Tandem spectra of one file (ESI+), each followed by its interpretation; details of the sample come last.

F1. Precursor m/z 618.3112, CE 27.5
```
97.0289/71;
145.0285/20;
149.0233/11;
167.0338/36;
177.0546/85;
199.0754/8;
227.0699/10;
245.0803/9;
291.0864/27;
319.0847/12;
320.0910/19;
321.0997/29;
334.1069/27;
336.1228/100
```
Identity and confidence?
Tentative composition C29H48NO13+.
Peak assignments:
  336.1228 C20H18NO4+
  334.1069 C20H16NO4+
  321.0997 C19H15NO4+•
  320.0910 C19H14NO4+
  319.0847 C19H13NO4+•
  291.0864 C15H15O6+
  245.0803 C14H13O4+
  227.0699 C14H11O3+
  199.0754 C13H11O2+
  177.0546 C10H9O3+
  167.0338 C8H7O4+
  149.0233 C8H5O3+
  145.0285 C9H5O2+
  97.0289 C5H5O2+

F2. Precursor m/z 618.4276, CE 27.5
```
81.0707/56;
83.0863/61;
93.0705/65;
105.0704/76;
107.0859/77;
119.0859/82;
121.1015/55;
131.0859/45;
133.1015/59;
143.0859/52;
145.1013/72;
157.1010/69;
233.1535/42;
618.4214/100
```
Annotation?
Low-mass fragments fit 157.1010 C12H13+, 145.1013 C11H13+, 143.0859 C11H11+, 133.1015 C10H13+, 131.0859 C10H11+, 121.1015 C9H13+, 119.0859 C9H11+, 107.0859 C8H11+, 105.0704 C8H9+, 93.0705 C7H9+, 83.0863 C6H11+. Tentative formulas, best first: C36H61NO5P+, score 0.15.

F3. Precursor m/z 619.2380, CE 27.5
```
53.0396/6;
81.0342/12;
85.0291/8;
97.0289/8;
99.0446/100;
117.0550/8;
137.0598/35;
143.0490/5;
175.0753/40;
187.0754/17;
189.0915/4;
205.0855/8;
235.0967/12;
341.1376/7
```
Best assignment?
Ion C31H39O13+, likely [M+H]+ of C31H38O13; structure open.
Peak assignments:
  341.1376 C20H21O5+
  235.0967 C13H15O4+
  205.0855 C12H13O3+
  189.0915 C12H13O2+
  187.0754 C12H11O2+
  175.0753 C11H11O2+
  143.0490 C10H7O+
  137.0598 C8H9O2+
  117.0550 C5H9O3+
  99.0446 C5H7O2+
  97.0289 C5H5O2+
  85.0291 C4H5O2+
  81.0342 C5H5O+
  53.0396 C4H5+

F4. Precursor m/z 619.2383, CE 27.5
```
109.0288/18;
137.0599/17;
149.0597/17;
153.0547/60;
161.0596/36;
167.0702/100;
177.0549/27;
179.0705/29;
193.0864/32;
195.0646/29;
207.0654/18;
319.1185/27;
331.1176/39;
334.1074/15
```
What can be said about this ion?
Tentative composition C31H39O13+.
Peak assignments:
  331.1176 C18H19O6+
  319.1185 C17H19O6+
  207.0654 C11H11O4+
  195.0646 C10H11O4+
  193.0864 C11H13O3+
  179.0705 C10H11O3+
  177.0549 C10H9O3+
  167.0702 C9H11O3+
  161.0596 C10H9O2+
  153.0547 C8H9O3+
  149.0597 C9H9O2+
  137.0599 C8H9O2+
  109.0288 C6H5O2+

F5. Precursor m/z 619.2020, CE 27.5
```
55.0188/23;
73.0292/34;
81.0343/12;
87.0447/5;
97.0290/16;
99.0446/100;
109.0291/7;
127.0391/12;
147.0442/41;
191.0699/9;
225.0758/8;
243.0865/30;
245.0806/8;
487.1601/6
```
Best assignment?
Tentative composition C30H35O14+.
Peak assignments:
  487.1601 C25H27O10+
  245.0806 C14H13O4+
  243.0865 C11H15O6+
  225.0758 C11H13O5+
  191.0699 C11H11O3+
  147.0442 C9H7O2+
  127.0391 C6H7O3+
  109.0291 C6H5O2+
  99.0446 C5H7O2+
  97.0290 C5H5O2+
  87.0447 C4H7O2+
  81.0343 C5H5O+
  73.0292 C3H5O2+
  55.0188 C3H3O+

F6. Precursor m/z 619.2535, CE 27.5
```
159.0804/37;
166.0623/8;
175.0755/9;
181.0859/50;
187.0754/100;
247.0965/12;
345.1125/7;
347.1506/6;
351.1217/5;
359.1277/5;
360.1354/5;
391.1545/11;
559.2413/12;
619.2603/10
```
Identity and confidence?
Tentative formulas, best first: C27H43N2O12S+, score 0.09.

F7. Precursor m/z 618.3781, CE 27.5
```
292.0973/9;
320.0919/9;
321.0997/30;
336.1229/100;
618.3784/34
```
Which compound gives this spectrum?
Tentative formulas, best first: C38H52NO6+, score 0.54. If C38H52NO6+: assigned ions: 336.1229 C20H18NO4+, 320.0919 C19H14NO4+, 292.0973 C18H14NO3+.

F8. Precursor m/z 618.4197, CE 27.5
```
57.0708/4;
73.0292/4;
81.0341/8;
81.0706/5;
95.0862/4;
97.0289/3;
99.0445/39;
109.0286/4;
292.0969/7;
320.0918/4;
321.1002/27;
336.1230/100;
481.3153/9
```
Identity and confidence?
Low-mass fragments fit 99.0445 C5H7O2+, 81.0341 C5H5O+.

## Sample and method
Organism listed for the study: Coptis chinensis
Instrument: Q Exactive
Dataset: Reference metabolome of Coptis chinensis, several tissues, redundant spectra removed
